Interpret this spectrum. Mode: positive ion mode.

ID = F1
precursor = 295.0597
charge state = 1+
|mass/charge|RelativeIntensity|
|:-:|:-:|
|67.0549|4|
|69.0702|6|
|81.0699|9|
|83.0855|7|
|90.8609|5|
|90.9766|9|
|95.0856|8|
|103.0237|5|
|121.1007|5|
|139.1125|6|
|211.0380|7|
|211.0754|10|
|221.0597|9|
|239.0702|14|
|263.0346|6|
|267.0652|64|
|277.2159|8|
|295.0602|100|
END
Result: Ion formula probably C17H11O5+. Confidence 0.79. Eluted at 262 s.
Assigned peaks: 211.0380: C13H7O3+ (loss of C4H4O2) | 211.0754: C14H11O2+ (loss of C3O3) | 221.0597: C15H9O2+ (loss of C2H2O3) | 239.0702: C15H11O3+ (loss of C2O2) | 267.0652: C16H11O4+ (loss of CO) | 295.0602: C17H11O5+ (precursor)

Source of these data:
Source given for the study: environmental samples
Instrument: Q Exactive
Preparation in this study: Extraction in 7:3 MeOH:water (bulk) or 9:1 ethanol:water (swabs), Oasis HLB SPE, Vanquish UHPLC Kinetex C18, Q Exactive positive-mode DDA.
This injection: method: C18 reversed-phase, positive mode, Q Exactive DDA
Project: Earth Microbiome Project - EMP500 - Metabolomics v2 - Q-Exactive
